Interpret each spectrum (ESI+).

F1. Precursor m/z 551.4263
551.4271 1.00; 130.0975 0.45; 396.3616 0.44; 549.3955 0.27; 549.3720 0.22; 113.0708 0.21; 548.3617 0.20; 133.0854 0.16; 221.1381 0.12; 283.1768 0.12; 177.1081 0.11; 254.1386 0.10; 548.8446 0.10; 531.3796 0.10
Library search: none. No confident formula. By mass alone: 130.0975 C5H12N3O+, 113.0708 C5H9N2O+. tR 6.8 min.

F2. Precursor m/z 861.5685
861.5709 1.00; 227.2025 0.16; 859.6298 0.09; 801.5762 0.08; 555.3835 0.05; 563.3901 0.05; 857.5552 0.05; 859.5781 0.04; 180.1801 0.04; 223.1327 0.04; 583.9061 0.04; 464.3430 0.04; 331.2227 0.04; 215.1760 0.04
Tentative composition C44H86KO13+. This ion alone may not settle the call. tR 8.7 min.

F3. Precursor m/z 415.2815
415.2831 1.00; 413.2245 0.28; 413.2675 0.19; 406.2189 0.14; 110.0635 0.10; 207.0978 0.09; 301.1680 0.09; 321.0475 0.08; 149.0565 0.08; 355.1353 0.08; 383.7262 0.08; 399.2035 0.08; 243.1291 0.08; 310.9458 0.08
Tentative composition C24H40NaO4+. tR 5.2 min.

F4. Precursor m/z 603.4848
227.2007 1.00 C14H27O2+; 601.4505 0.29; 228.2047 0.23; 317.1740 0.12; 412.3626 0.08; 600.4987 0.06; 199.1696 0.06 C12H23O2+; 447.2983 0.06; 281.2931 0.06; 282.2838 0.05; 495.3135 0.05; 525.8467 0.04; 359.2906 0.04; 371.2493 0.04
Tentative composition C34H67O8+. tR 9.0 min.
Chance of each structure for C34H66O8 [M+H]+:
CCCCCCCCCCCC(=O)OCCOCCOCCOCCOCCOC(=O)CCCCCCCCCCC (21%)
other (79%)

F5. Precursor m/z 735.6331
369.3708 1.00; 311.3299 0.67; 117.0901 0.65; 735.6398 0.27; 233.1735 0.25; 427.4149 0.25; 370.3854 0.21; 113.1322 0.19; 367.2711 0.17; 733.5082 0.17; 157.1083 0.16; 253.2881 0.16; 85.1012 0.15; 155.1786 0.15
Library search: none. No confident formula. By mass alone: 157.1083 C6H13N4O+, 113.1322 C8H17+, 85.1012 C6H13+. tR 10.3 min.

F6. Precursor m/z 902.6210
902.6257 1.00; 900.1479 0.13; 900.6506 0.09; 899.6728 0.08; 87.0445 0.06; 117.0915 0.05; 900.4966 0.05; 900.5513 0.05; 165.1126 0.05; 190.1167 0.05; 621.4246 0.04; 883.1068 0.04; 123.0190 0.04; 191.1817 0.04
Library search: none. No confident formula. By mass alone: 123.0190 C5H3N2O2+, 117.0915 C6H13O2+, 87.0445 C4H7O2+. tR 9.0 min.

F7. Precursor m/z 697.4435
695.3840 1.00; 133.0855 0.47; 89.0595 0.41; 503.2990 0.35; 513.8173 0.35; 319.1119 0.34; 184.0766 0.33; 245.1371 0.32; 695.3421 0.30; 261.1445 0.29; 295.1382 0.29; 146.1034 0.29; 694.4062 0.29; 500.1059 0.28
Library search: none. No confident formula. By mass alone: 89.0595 C4H9O2+. tR 4.4 min.

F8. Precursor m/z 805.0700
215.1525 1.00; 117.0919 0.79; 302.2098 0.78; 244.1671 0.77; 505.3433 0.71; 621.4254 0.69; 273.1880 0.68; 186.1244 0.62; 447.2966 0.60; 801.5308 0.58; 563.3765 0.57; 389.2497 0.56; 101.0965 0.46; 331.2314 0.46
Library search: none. No confident formula. By mass alone: 101.0965 C6H13O+. tR 8.5 min.

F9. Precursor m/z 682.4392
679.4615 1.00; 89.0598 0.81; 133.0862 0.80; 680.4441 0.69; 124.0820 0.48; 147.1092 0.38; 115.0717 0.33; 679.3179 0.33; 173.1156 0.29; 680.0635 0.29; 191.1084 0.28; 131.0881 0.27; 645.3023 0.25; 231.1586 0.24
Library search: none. No confident formula. By mass alone: 89.0598 C4H9O2+. tR 5.0 min.

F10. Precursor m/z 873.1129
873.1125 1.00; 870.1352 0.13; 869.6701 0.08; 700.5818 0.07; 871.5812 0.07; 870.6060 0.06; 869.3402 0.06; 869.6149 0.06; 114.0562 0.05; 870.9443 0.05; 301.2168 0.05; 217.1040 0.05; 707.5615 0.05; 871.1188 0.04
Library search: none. No confident formula. tR 10.1 min.
